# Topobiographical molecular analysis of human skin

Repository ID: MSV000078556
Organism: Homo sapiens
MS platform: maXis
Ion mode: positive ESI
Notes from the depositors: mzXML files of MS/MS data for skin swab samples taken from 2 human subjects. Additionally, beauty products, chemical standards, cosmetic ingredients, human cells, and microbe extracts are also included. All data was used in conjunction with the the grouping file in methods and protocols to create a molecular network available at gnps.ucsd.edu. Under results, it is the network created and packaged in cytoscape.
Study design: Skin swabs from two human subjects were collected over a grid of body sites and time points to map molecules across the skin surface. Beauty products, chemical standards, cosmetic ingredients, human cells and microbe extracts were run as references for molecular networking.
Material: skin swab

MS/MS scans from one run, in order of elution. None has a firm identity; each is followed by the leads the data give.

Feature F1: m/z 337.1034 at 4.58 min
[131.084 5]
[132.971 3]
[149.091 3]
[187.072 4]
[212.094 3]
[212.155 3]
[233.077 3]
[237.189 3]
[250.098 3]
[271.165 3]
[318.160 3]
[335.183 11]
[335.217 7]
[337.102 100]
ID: Tentative composition C18H18NaO5+. This ion alone may not settle the call.

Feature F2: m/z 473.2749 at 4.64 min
[101.058 4] "C5H9O2+"
[111.042 10] "C6H7O2+"
[129.053 2] "C6H9O3+"
[183.101 2] "C10H15O3+"
[201.111 18] "C10H17O4+"
[202.115 2]
[255.157 6] "C14H23O4+"
[256.163 1]
[265.116 2]
[273.168 6] "C14H25O5+"
[365.192 1]
[401.216 27] "C20H33O8+ (C4H8O lost)"
[402.221 6]
[473.273 100] "C24H41O9+ (precursor)"
ID: Tentative composition C24H41O9+. This ion alone may not settle the call. Confidence 0.82.

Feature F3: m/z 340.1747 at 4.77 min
[105.033 56] "C7H5O+"
[106.041 11]
[121.022 11]
[123.043 14] "C7H7O2+"
[163.074 67] "C10H11O2+ (C7H15NO4 lost)"
[177.089 100] "C11H13O2+ (C6H13NO4 lost)"
[178.091 15]
[195.098 19]
[201.108 17]
[205.131 11]
[227.112 11]
[254.178 11]
[331.192 10]
[338.105 69]
ID: Ion C17H26NO6+, likely [M+NH4]+ of C17H22O6; structure open. A better scan would help confirm this. Confidence 0.83.

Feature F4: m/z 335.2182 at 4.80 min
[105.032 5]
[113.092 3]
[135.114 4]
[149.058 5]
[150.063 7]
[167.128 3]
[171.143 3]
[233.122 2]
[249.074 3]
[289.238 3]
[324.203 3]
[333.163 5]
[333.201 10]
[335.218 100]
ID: Tentative composition C20H31O4+. A better scan would help confirm this.

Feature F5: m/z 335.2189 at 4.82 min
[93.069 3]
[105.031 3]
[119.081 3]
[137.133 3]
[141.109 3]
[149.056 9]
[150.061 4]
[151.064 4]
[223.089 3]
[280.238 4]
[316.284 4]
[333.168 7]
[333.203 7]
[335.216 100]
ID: Tentative composition C20H31O4+. A better scan would help confirm this.

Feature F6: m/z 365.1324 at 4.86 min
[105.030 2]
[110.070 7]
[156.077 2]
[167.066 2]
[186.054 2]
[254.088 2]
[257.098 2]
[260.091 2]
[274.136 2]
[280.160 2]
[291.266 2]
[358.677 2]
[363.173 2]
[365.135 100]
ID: Tentative composition C20H22NaO5+. This ion alone may not settle the call.

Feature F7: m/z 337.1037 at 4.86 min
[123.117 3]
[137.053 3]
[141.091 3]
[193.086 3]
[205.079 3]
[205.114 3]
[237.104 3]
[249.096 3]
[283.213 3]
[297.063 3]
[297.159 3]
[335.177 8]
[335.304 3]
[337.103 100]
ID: The ion is C18H18NaO5+. This ion alone may not settle the call.

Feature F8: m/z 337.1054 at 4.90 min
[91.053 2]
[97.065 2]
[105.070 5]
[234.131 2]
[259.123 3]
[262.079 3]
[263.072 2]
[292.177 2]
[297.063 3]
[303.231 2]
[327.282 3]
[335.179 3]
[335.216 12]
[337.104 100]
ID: Tentative composition C18H18NaO5+. This ion alone may not settle the call.

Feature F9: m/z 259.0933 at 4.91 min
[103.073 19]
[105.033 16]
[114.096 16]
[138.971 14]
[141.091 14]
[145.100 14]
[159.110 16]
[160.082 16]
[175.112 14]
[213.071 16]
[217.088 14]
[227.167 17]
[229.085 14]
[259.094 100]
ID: The ion is C13H16NaO4+. This ion alone may not settle the call.

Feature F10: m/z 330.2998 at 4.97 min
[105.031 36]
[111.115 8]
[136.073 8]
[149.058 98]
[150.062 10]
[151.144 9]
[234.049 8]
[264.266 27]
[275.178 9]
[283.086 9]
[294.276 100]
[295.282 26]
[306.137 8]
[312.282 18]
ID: Tentative composition C19H40NO3+. Some main peaks are unassigned, so the spectrum may be mixed.

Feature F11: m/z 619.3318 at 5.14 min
[101.057 13] "C5H9O2+"
[111.043 35] "C6H7O2+"
[201.111 94] "C10H17O4+"
[202.113 14]
[273.167 46] "C14H25O5+"
[291.179 11] "C14H27O6+"
[337.107 14] "C20H17O5+"
[401.217 100] "C20H33O8+"
[402.223 23]
[429.243 12] "C22H37O8+ (C8H14O5 lost)"
[473.272 24] "C24H41O9+ (C6H10O4 lost)"
[529.263 12] "C26H41O11+ (C4H10O2 lost)"
[601.323 98] "C30H49O12+ (H2O lost)"
[602.323 30]
ID: Ion C30H51O13+, likely [M+H]+ of C30H50O13; structure open. Confidence 0.77.

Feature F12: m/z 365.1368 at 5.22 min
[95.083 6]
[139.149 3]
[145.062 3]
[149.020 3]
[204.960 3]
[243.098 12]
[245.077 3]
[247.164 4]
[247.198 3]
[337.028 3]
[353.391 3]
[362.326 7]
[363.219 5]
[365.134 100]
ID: Tentative composition C20H22NaO5+.

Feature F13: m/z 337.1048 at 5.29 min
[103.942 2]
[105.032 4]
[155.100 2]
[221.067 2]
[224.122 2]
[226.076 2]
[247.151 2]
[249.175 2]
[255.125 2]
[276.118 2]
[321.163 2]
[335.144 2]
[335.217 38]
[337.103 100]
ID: Tentative composition C18H18NaO5+. This ion alone may not settle the call.

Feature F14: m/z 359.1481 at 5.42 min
[105.031 42] "C7H5O+"
[106.036 8]
[107.058 4]
[109.102 4] "C8H13+"
[149.058 54] "C9H9O2+"
[163.074 100] "C10H11O2+ (C10H12O4 lost)"
[164.081 13]
[165.074 6] "C6H13O5+ (C14H10O lost)"
[177.101 4]
[225.067 4]
[296.118 4]
[316.138 4]
[325.199 5]
[332.221 4]
ID: Tentative composition C20H23O6+. Confidence 0.60.

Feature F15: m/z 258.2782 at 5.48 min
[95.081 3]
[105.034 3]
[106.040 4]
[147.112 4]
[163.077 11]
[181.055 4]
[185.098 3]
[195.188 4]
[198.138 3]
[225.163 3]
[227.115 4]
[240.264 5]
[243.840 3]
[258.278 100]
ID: Tentative composition C16H36NO+. A better scan would help confirm this.

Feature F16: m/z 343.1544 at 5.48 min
[101.060 10] "C5H9O2+"
[105.032 50] "C7H5O+"
[106.034 8]
[111.043 13] "C6H7O2+"
[163.074 100] "C10H11O2+ (C10H12O3 lost)"
[164.076 15]
[201.112 21] "C10H17O4+ (C10H6O lost)"
[228.133 11]
[255.229 8]
[273.171 13]
[282.272 16]
[283.277 10]
[291.229 7]
[309.066 11]
ID: [M+H]+ of C20H22O5; probably Di(propylene glycol) dibenzoate, CC(COCC(C)OC(=O)c1ccccc1)OC(=O)c1ccccc1 or a near isomer. Likely class: Benzene and substituted derivatives. Confidence 0.75.
Chance of each structure for C20H22O5 [M+H]+: Di(propylene glycol) dibenzoate, CC(COCC(C)OC(=O)c1ccccc1)OC(=O)c1ccccc1 43%; 3-(3-benzoyloxypropoxy)propyl benzoate, O=C(OCCCOCCCOC(=O)c1ccccc1)c1ccccc1 9%; 2-(2-benzoyloxypropoxy)propyl benzoate, CC(COC(=O)c1ccccc1)OCC(C)OC(=O)c1ccccc1 7%; none of these 41%

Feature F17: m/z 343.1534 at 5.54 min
[105.033 49] "C7H5O+"
[106.035 11]
[163.074 100] "C10H11O2+ (C10H12O3 lost)"
[164.078 13]
[193.120 11] "C12H17O2+ (C8H6O3 lost)"
[194.123 9]
[205.159 6]
[283.284 6]
[291.194 17]
[294.144 6]
[307.220 10]
[310.238 7]
[313.155 7]
[323.119 7]
ID: [M+H]+ of C20H22O5; probably Di(propylene glycol) dibenzoate, CC(COCC(C)OC(=O)c1ccccc1)OC(=O)c1ccccc1 or a near isomer. Confidence 0.75.
Chance of each structure for C20H22O5 [M+H]+: Di(propylene glycol) dibenzoate, CC(COCC(C)OC(=O)c1ccccc1)OC(=O)c1ccccc1 43%; 3-(3-benzoyloxypropoxy)propyl benzoate, O=C(OCCCOCCCOC(=O)c1ccccc1)c1ccccc1 8%; 2-(2-benzoyloxypropoxy)propyl benzoate, CC(COC(=O)c1ccccc1)OCC(C)OC(=O)c1ccccc1 8%; none of these 41%

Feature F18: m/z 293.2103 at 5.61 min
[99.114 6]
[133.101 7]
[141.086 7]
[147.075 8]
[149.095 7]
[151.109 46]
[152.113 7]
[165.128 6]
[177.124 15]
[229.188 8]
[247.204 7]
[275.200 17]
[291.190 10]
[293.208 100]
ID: Tentative composition C18H29O3+.

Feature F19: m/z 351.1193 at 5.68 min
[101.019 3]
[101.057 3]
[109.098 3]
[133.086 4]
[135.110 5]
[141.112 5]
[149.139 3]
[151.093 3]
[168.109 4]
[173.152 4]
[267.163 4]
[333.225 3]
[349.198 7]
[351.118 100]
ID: The ion is C19H20NaO5+. This ion alone may not settle the call.

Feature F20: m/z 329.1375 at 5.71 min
[91.053 11] "C7H7+"
[105.032 25] "C7H5O+"
[119.048 37] "C8H7O+"
[147.080 8] "C10H11O+ (C9H10O4 lost)"
[149.058 100] "C9H9O2+ (C10H12O3 lost)"
[150.060 12]
[163.075 71] "C10H11O2+ (C9H10O3 lost)"
[164.076 12]
[191.105 8] "C12H15O2+ (C7H6O3 lost)"
[219.112 10]
[259.213 8]
[309.216 8]
[327.089 12]
[329.137 10] "C19H21O5+ (precursor)"
ID: [M+H]+ of C19H20O5; best candidate, uncertain: 2-(2-benzoyloxyethoxy)ethyl 4-methylbenzoate, Cc1ccc(C(=O)OCCOCCOC(=O)c2ccccc2)cc1. Likely class: Benzene and substituted derivatives. Confidence 0.55.
Chance of each structure for C19H20O5 [M+H]+: 2-(2-benzoyloxyethoxy)ethyl 4-methylbenzoate, Cc1ccc(C(=O)OCCOCCOC(=O)c2ccccc2)cc1 55%; none of these 45%

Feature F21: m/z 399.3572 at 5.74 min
[296.294 100] "C19H38NO+ (C4H9NO2 lost)"
[297.295 24]
[298.297 4]
[363.253 2]
[399.353 11] "C23H47N2O3+ (precursor)"
ID: [M+H]+ of C23H46N2O3; probably pendecamaine, CCCCCCCCCCCCCCCC(=O)NCCC[N+](C)(C)CC(=O)[O-] or a near isomer. Likely class: Carboxylic acids and derivatives. Confidence 0.78.
Chance of each structure for C23H46N2O3 [M+H]+: pendecamaine, CCCCCCCCCCCCCCCC(=O)NCCC[N+](C)(C)CC(=O)[O-] 78%; none of these 22%

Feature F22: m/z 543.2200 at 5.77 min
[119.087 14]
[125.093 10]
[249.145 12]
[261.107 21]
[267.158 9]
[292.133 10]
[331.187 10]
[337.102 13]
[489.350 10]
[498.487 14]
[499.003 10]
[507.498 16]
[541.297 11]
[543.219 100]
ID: Tentative composition C27H36NaO10+.

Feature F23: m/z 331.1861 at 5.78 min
[93.068 5]
[105.032 36] "C7H5O+"
[133.102 5] "C10H13+ (C8H15NaO4 lost)"
[149.059 100] "C9H9O2+ (C9H19NaO2 lost)"
[150.062 17]
[158.098 5]
[174.915 5]
[179.003 6]
[249.222 11]
[295.227 6]
[307.178 6]
[315.206 5]
[329.170 6]
[331.188 51] "C18H28NaO4+ (precursor)"
ID: Tentative composition C18H28NaO4+. A better scan would help confirm this. Confidence 0.69.
Chance of each structure for C18H28O4 [M+Na]+: 2-(2-heptoxyethoxy)ethyl benzoate, CCCCCCCOCCOCCOC(=O)c1ccccc1 24%; none of these 76%

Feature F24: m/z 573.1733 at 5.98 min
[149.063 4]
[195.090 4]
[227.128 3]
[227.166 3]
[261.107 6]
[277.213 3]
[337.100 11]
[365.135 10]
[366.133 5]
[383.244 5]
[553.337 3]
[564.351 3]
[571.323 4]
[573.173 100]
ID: The ion is C30H30NaO10+. This ion alone may not settle the call.

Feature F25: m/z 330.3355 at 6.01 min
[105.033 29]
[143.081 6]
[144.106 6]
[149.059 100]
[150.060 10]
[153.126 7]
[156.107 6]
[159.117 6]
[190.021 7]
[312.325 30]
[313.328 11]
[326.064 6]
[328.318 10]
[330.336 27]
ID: Tentative composition C20H44NO2+. A better scan would help confirm this.

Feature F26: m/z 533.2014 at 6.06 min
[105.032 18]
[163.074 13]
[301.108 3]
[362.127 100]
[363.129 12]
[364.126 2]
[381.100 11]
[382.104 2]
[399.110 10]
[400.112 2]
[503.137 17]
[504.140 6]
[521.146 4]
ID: [M+H]+ of C26H25FN8O4; best candidate, uncertain: C#CCN(Cc1cc2c(=O)[nH]c(C)nc2cc1C)c1ccc(C(=O)NC(CCc2nn[nH]n2)C(=O)O)c(F)c1. A better scan would help confirm this. Confidence 0.55.
Chance of each structure for C26H25FN8O4 [M+H]+: C#CCN(Cc1cc2c(=O)[nH]c(C)nc2cc1C)c1ccc(C(=O)NC(CCc2nn[nH]n2)C(=O)O)c(F)c1 55%; none of these 45%

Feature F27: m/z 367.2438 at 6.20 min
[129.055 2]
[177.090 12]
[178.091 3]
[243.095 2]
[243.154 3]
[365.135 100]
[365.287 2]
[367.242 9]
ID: The ion is C19H36NaO5+. This ion alone may not settle the call. Some main peaks are unassigned, so the spectrum may be mixed.

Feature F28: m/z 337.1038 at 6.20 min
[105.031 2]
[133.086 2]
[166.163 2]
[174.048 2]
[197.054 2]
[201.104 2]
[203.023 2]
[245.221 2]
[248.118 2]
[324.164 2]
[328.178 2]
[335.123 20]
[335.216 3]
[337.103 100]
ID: Tentative composition C18H18NaO5+. This ion alone may not settle the call.

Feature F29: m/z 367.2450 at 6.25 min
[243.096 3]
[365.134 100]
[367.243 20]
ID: The ion is C19H36NaO5+. This ion alone may not settle the call. Some main peaks are unassigned, so the spectrum may be mixed.
